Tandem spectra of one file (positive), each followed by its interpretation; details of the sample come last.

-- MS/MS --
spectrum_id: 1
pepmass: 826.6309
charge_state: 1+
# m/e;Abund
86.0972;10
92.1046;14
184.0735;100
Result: Ion formula probably C47H89NO8P+. Elutes at 3.0 min. Collision energy 30.

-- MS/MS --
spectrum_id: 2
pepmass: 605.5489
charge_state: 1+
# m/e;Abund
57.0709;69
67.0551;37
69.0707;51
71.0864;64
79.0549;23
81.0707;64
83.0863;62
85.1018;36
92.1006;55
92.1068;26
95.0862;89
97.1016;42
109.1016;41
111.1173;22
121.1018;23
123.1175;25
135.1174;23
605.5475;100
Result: Ranked ion formulas (unconfirmed): C39H73O4+, score 0.63. The first would be C39H72O4 as [M+H]+. By mass alone: 95.0862 C7H11+, 83.0863 C6H11+, 81.0707 C6H9+, 71.0864 C5H11+, 57.0709 C4H9+. Elutes at 3.0 min. Collision energy 30.

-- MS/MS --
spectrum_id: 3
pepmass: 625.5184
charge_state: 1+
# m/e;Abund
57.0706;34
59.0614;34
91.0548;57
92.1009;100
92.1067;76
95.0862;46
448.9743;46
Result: Ion formula probably C41H69O4+. This spectrum alone may not be enough to confirm it. Some main peaks are unassigned, so the spectrum may be mixed. Elutes at 2.8 min. Collision energy 30.

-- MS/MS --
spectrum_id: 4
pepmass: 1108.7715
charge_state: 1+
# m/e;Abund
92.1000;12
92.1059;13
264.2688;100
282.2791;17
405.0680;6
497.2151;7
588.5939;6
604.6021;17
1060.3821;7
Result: Ion formula probably C58H110NO18+. A better scan would help confirm this. Elutes at 3.0 min. Collision energy 30.

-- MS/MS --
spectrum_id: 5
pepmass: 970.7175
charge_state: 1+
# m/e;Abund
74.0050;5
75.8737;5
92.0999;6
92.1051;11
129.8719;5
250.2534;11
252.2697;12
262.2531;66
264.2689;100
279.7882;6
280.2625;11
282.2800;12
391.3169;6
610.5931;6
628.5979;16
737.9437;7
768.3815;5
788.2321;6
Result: Ion formula probably C54H100NO13+. A better scan would help confirm this. Elutes at 3.0 min. Collision energy 30.

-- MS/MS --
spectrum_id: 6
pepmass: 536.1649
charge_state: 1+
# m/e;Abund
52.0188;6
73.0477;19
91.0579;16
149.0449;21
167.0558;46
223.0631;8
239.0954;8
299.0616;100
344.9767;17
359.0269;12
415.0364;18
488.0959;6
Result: Likely siloxane background ion. Elutes at 2.9 min. Collision energy 30.

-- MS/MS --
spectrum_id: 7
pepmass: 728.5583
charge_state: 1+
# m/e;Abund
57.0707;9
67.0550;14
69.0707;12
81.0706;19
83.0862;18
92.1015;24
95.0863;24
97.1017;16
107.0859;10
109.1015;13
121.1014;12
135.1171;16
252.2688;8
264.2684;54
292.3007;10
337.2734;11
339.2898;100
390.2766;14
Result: Ion formula C41H79NO7P+; adduct and structure open. Elutes at 3.0 min. Collision energy 30.

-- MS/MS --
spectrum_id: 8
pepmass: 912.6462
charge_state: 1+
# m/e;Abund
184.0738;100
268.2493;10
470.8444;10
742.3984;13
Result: Ion formula probably C54H91NO8P+. Elutes at 2.9 min. Collision energy 30.

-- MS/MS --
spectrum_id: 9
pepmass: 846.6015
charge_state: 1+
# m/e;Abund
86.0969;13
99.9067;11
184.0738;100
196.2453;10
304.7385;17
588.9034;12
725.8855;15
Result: Ion formula probably C49H85NO8P+. Class: Glycerophospholipids. Elutes at 2.8 min. Collision energy 30.

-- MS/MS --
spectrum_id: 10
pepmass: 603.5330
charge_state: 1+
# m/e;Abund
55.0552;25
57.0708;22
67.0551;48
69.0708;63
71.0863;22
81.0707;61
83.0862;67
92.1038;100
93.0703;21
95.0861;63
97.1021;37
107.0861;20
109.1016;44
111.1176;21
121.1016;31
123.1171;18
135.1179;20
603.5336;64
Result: By mass alone: 95.0861 C7H11+, 83.0862 C6H11+, 81.0707 C6H9+, 69.0708 C5H9+, 67.0551 C5H7+. Elutes at 2.9 min. Collision energy 30.

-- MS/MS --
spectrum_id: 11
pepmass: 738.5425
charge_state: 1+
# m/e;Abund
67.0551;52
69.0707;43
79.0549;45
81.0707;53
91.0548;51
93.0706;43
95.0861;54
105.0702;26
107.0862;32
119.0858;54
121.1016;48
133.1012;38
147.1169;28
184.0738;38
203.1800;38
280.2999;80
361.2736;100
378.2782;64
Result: Ion formula C42H77NO7P+; adduct and structure open. Class: Glycerophospholipids. Elutes at 2.9 min. Collision energy 30.

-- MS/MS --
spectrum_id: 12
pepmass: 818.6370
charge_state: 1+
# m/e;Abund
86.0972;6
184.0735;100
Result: Ion formula probably C47H90NNaO6P+. This ion alone may not settle the call. Elutes at 2.9 min. Collision energy 30.

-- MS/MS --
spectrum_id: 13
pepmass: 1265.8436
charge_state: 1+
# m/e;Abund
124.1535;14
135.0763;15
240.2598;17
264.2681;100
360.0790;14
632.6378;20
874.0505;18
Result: Ion C65H121N2O21+, likely [M+H]+ of C65H120N2O21; structure open. Elutes at 2.9 min. Collision energy 30.

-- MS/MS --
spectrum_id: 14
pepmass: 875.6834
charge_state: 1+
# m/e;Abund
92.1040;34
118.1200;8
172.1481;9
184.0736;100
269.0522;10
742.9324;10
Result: Ion formula probably C48H96N2O9P+. Elutes at 2.8 min. Collision energy 30.

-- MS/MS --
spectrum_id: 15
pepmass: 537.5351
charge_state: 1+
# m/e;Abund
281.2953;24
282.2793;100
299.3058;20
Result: Ion formula probably C34H69N2O2+. A better scan would help confirm this. Elutes at 3.0 min. Collision energy 30.

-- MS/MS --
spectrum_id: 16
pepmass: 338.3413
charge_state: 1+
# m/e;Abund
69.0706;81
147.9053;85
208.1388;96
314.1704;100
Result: Ion formula probably C22H44NO+. A better scan would help confirm this. Some main peaks are unassigned, so the spectrum may be mixed. Elutes at 2.9 min. Collision energy 30.

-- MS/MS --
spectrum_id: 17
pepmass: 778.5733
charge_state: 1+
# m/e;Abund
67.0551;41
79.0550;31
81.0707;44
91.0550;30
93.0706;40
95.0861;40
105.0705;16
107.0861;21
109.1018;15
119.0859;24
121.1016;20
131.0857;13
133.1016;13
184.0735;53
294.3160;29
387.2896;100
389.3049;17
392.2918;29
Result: Ion formula C45H81NO7P+; adduct and structure open. Class: Glycerophospholipids. Elutes at 3.0 min. Collision energy 30.

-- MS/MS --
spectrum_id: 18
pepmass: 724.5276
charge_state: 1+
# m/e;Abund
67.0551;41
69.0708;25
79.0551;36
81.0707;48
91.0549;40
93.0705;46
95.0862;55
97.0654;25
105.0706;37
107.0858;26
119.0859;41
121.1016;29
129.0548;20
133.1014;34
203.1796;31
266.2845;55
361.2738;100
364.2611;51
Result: Ion formula C41H75NO7P+; adduct and structure open. Class: Glycerophospholipids. Elutes at 2.8 min. Collision energy 30.

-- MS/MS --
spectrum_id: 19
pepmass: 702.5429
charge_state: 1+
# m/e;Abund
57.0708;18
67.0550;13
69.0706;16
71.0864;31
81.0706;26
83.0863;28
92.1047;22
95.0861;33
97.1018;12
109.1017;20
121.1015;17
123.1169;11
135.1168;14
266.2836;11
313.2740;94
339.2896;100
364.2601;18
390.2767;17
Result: Ion formula C39H77NO7P+; adduct and structure open. Elutes at 3.0 min. Collision energy 30.

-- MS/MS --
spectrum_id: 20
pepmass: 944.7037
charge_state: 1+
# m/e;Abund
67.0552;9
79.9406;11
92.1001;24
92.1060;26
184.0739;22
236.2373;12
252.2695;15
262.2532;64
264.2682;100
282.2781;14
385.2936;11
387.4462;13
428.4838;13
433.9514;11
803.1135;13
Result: Ion formula C52H98NO13+; adduct and structure open. Elutes at 2.9 min. Collision energy 30.

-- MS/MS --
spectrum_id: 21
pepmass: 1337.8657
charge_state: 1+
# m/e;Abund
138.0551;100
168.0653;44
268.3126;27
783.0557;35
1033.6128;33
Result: Ion C68H125N2O23+, likely [M+H]+ of C68H124N2O23; structure open. Class: Sphingolipids. Elutes at 2.9 min. Collision energy 30.
Ranked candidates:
Gb4Cer d18:1/24:1, CCCCCCCCC=CCCCCCCCCCCCCCC(=O)NC(COC1OC(CO)C(OC2OC(CO)C(OC3OC(CO)C(O)C(OC4OC(CO)C(O)C(O)C4NC(C)=O)C3O)C(O)C2O)C(O)C1O)C(O)C=CCCCCCCCCCCCCC as [M+H]+ (0.43)
iGb4Cer d18:1/24:1, CCCCCCCCC=CCCCCCCCCCCCCCC(=O)NC(COC1OC(CO)C(OC2OC(CO)C(O)C(OC3OC(CO)C(O)C(OC4OC(CO)C(O)C(O)C4NC(C)=O)C3O)C2O)C(O)C1O)C(O)C=CCCCCCCCCCCCCC as [M+H]+ (0.07)
GalGb3Cer d18:0/26:4, CCCCCC=CCC=CCC=CCC=CCCCCCCCCCC(=O)NC(COC1OC(CO)C(OC2OC(CO)C(OC3OC(CO)C(O)C(OC4OC(CO)C(O)C(O)C4O)C3O)C(O)C2O)C(O)C1O)C(O)CCCCCCCCCCCCCCC as [M+NH4]+ (0.04)
none of these (0.46)

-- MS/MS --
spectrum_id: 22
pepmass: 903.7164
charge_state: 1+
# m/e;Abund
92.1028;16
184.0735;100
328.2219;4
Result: A weak lead: PC 42:2;O, C50H96NO9P, [M+NH4]+. Elutes at 2.9 min. Collision energy 30.

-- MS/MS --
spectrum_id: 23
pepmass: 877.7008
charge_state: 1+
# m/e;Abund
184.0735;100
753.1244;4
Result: Ion C48H98N2O9P+, likely [M+NH4]+ of C48H94NO9P; structure open. Elutes at 3.0 min. Collision energy 30.

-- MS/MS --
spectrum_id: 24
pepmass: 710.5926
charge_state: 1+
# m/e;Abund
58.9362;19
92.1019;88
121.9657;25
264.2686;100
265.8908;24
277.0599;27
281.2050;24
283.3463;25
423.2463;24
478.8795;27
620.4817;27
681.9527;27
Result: Ion formula probably C42H80NO7+. Some main peaks are unassigned, so the spectrum may be mixed. Elutes at 2.9 min. Collision energy 30.

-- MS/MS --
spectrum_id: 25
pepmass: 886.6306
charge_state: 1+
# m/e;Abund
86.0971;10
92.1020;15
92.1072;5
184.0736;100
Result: Ion formula probably C50H90NNaO8P+. This ion alone may not settle the call. Elutes at 2.9 min. Collision energy 30.

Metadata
Source: Homo sapiens
Acquired on: Thermo Q Exactive Orbitrap
This injection: strain: A375; method: positive ion mode, C18 reversed phase; material: melanoma cells; extract: methanol; chromatography: Reversed phase; Phenomenex Kinetex C18 (30 x 2.1mm,1.7 um)
Study: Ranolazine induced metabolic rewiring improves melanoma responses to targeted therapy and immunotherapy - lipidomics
